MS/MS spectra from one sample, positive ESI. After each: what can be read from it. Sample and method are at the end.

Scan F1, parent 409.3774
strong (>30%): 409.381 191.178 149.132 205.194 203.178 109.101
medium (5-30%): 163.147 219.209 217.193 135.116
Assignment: Ion formula probably C30H49+. This scan alone may not settle the call. Confidence 0.85. It comes off at 18.2 min.
Peak assignments: 409.381 = C30H49+ precursor; 219.209 = C16H27+; 217.193 = C16H25+; 205.194 = C15H25+; 203.178 = C15H23+; 191.178 = C14H23+; 163.147 = C12H19+; 149.132 = C11H17+; 135.116 = C10H15+; 109.101 = C8H13+

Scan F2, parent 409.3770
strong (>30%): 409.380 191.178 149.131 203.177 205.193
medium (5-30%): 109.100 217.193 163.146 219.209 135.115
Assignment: Possibly a dimer of the ion at 205.193. Ranked ion formulas (unconfirmed): C25H49N2O2+ 0.48. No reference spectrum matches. It comes off at 18.3 min.

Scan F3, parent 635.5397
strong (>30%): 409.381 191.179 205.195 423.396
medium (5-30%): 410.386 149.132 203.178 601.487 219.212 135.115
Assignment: Ranked ion formulas (unconfirmed): C43H71O3+ 0.46. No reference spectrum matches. It comes off at 18.4 min.

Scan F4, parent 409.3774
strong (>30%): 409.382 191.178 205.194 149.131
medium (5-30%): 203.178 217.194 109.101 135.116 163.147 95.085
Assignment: Ion formula probably C30H49+. This scan alone may not settle the call. Confidence 0.86. It comes off at 18.1 min.
Peak assignments: 409.382 = C30H49+ precursor; 217.194 = C16H25+; 205.194 = C15H25+; 203.178 = C15H23+; 191.178 = C14H23+; 163.147 = C12H19+; 149.131 = C11H17+; 135.116 = C10H15+; 109.101 = C8H13+; 95.085 = C7H11+

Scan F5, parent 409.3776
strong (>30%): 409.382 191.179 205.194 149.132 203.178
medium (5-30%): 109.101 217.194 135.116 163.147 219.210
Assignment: Ion formula probably C30H49+. This scan alone may not settle the call. Confidence 0.85. It comes off at 18.1 min.
Peak assignments: 409.382 = C30H49+ precursor; 219.210 = C16H27+; 217.194 = C16H25+; 205.194 = C15H25+; 203.178 = C15H23+; 191.179 = C14H23+; 163.147 = C12H19+; 149.132 = C11H17+; 135.116 = C10H15+; 109.101 = C8H13+

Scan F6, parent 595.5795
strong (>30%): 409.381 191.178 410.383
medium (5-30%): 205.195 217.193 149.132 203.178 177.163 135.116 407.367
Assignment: Ranked ion formulas (unconfirmed): C37H75N2O3+ 0.41. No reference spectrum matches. It comes off at 18.4 min.

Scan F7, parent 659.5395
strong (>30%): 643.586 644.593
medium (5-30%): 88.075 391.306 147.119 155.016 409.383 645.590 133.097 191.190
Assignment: Ion formula probably C41H72NO5+. What was isolated is the M+1 isotope of that ion. It comes off at 18.4 min.

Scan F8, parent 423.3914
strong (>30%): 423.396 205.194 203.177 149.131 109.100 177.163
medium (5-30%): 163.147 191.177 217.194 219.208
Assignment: Ranked ion formulas (unconfirmed): C26H51N2O2+ 0.30. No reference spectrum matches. It comes off at 18.2 min.

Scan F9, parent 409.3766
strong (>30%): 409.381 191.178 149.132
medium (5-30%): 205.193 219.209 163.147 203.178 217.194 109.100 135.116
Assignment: Ranked ion formulas (unconfirmed): C25H49N2O2+ 0.45. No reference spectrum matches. It comes off at 18.4 min.

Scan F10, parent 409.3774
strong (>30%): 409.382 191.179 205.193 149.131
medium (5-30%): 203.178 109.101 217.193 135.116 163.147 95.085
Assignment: Ion formula probably C30H49+. This scan alone may not settle the call. Confidence 0.87. It comes off at 18.1 min.
Peak assignments: 409.382 = C30H49+ precursor; 217.193 = C16H25+; 205.193 = C15H25+; 203.178 = C15H23+; 191.179 = C14H23+; 163.147 = C12H19+; 149.131 = C11H17+; 135.116 = C10H15+; 109.101 = C8H13+; 95.085 = C7H11+

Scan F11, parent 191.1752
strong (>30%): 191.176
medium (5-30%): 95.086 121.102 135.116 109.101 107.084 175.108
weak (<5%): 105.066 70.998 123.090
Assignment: Formula: undetermined. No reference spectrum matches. It comes off at 18.3 min.

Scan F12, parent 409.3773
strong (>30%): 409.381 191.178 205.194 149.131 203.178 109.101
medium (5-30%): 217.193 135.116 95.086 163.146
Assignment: Possibly a dimer of the ion at 205.194. Ranked ion formulas (unconfirmed): C25H49N2O2+ 0.53. Assuming C25H49N2O2+: fragments: 217.193 C16H25+, 205.194 C15H25+, 203.178 C15H23+, 191.178 C14H23+, 163.146 C12H19+, 149.131 C11H17+, 135.116 C10H15+, 109.101 C8H13+, 95.086 C7H11+. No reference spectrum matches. It comes off at 18.1 min.

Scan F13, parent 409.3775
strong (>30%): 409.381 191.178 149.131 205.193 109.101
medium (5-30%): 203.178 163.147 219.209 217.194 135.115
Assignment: Ion formula probably C30H49+. This scan alone may not settle the call. Confidence 0.76. It comes off at 18.2 min.
Peak assignments: 409.381 = C30H49+ precursor; 219.209 = C16H27+; 217.194 = C16H25+; 205.193 = C15H25+; 203.178 = C15H23+; 191.178 = C14H23+; 163.147 = C12H19+; 149.131 = C11H17+; 135.115 = C10H15+; 109.101 = C8H13+

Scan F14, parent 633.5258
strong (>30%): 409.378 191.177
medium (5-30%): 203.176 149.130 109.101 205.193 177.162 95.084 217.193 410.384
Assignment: Ion formula probably C39H70NO5+. What was isolated is the M+1 isotope of that ion. Confidence 0.52. It comes off at 18.3 min.

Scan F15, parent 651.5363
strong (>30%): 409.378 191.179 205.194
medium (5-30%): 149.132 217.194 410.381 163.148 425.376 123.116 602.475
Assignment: Ion formula probably C39H72NO6+. What was isolated is the M+1 isotope of that ion. Confidence 0.59. It comes off at 18.3 min.

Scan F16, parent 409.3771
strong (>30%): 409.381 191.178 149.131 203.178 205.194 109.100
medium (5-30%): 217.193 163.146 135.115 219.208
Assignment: Ranked ion formulas (unconfirmed): C25H49N2O2+ 0.52. Assuming C25H49N2O2+: peaks explained: 205.194 C15H25+, 203.178 C15H23+, 191.178 C14H23+, 163.146 C12H19+, 149.131 C11H17+, 135.115 C10H15+, 109.100 C8H13+. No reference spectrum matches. It comes off at 18.3 min.

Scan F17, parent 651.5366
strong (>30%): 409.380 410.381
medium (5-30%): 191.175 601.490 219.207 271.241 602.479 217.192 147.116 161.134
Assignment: Ion formula probably C39H72NO6+. What was isolated is the M+1 isotope of that ion. It comes off at 18.3 min.

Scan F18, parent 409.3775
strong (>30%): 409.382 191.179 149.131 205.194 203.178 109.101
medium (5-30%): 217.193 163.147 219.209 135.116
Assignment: Ion formula probably C30H49+. This scan alone may not settle the call. Confidence 0.87. It comes off at 18.2 min.
Peak assignments: 409.382 = C30H49+ precursor; 219.209 = C16H27+; 217.193 = C16H25+; 205.194 = C15H25+; 203.178 = C15H23+; 191.179 = C14H23+; 163.147 = C12H19+; 149.131 = C11H17+; 135.116 = C10H15+; 109.101 = C8H13+

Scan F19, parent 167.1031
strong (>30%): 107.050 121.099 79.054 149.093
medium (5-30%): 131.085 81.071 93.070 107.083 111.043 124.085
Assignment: Precursor loses H2O to 149.093, C2H4O2 to 107.083. Formula: undetermined. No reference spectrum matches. It comes off at 18.2 min.

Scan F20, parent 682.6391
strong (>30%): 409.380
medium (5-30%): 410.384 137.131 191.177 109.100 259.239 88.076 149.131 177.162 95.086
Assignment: By mass alone: 88.076 C4H10NO+. Ranked ion formulas (unconfirmed): C41H84N3O4+ 0.20. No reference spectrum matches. It comes off at 18.3 min.

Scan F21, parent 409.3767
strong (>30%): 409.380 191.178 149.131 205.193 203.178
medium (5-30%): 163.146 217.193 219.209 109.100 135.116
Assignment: Ranked ion formulas (unconfirmed): C25H49N2O2+ 0.41. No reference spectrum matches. It comes off at 18.3 min.

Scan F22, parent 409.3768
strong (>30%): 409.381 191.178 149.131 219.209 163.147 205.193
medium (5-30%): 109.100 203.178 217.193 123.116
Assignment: Ranked ion formulas (unconfirmed): C25H49N2O2+ 0.47. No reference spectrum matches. It comes off at 18.3 min.

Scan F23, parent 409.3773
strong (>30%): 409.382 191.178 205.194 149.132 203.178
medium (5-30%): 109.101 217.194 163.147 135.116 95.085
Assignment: Possibly a dimer of the ion at 205.194. Ranked ion formulas (unconfirmed): C25H49N2O2+ 0.27. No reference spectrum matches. It comes off at 18.1 min.

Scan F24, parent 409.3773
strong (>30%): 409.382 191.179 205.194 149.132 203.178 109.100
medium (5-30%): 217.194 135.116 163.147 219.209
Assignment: Possibly a dimer of the ion at 205.194. Ranked ion formulas (unconfirmed): C25H49N2O2+ 0.32. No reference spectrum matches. It comes off at 18.1 min.

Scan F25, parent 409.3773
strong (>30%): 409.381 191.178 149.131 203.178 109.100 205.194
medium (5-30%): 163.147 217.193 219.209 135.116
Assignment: Ranked ion formulas (unconfirmed): C25H49N2O2+ 0.50. Assuming C25H49N2O2+: fragments: 219.209 C16H27+, 205.194 C15H25+, 203.178 C15H23+, 191.178 C14H23+, 163.147 C12H19+, 149.131 C11H17+, 135.116 C10H15+, 109.100 C8H13+. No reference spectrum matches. It comes off at 18.2 min.

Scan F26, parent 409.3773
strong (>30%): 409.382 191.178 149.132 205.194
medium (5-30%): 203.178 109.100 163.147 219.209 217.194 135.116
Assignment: Ion formula probably C30H49+. This scan alone may not settle the call. Confidence 0.89. It comes off at 18.2 min.
Peak assignments: 409.382 = C30H49+ precursor; 219.209 = C16H27+; 217.194 = C16H25+; 205.194 = C15H25+; 203.178 = C15H23+; 191.178 = C14H23+; 163.147 = C12H19+; 149.132 = C11H17+; 135.116 = C10H15+; 109.100 = C8H13+

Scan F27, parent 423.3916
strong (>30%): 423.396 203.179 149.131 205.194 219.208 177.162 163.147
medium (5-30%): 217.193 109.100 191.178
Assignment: Ranked ion formulas (unconfirmed): C26H51N2O2+ 0.15. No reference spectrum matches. It comes off at 18.2 min.

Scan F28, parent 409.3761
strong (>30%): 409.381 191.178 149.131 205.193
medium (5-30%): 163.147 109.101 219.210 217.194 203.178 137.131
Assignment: Possibly a dimer of the ion at 205.193. Ranked ion formulas (unconfirmed): C25H49N2O2+ 0.17. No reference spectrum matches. It comes off at 18.4 min.

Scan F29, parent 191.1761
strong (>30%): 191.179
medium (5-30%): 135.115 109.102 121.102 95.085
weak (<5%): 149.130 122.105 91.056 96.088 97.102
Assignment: Precursor loses C3H6 to 149.130. By mass alone: 97.102 C7H13+. Formula: undetermined. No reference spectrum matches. It comes off at 18.2 min.

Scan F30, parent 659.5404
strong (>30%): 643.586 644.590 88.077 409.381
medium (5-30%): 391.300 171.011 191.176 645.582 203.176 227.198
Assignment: Ion formula probably C41H72NO5+. What was isolated is the M+1 isotope of that ion. It comes off at 18.4 min.

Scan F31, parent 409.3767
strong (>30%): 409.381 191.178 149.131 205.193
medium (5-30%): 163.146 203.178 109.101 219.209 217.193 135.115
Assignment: Ranked ion formulas (unconfirmed): C25H49N2O2+ 0.26. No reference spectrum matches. It comes off at 18.3 min.

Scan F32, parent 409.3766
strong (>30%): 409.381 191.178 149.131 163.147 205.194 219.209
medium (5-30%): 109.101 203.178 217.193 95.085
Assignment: Ranked ion formulas (unconfirmed): C25H49N2O2+ 0.42. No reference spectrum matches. It comes off at 18.3 min.

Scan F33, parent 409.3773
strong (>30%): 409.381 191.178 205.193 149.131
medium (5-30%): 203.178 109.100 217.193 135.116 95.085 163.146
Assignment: Possibly a dimer of the ion at 205.193. Ranked ion formulas (unconfirmed): C25H49N2O2+ 0.53. Assuming C25H49N2O2+: peaks explained: 205.193 C15H25+, 203.178 C15H23+, 191.178 C14H23+, 163.146 C12H19+, 149.131 C11H17+, 135.116 C10H15+, 109.100 C8H13+, 95.085 C7H11+. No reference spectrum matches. It comes off at 18.1 min.

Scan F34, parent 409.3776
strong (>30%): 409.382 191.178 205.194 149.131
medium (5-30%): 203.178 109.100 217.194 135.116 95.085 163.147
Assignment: Ion formula probably C30H49+. This scan alone may not settle the call. Confidence 0.88. It comes off at 18.1 min.
Peak assignments: 409.382 = C30H49+ precursor; 217.194 = C16H25+; 205.194 = C15H25+; 203.178 = C15H23+; 191.178 = C14H23+; 163.147 = C12H19+; 149.131 = C11H17+; 135.116 = C10H15+; 109.100 = C8H13+; 95.085 = C7H11+

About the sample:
Sample origin: Euphorbia lathyris
MS platform: Maxis II q-TOF
Preparation in this study: Plant extracts analysed on a Maxis II q-TOF with MS2 acquisition; solvent blanks and pooled QC injections interspersed.
This injection: material: stem
Title: Various plant parts
Keywords: Euphorbia, LC-MS
Repository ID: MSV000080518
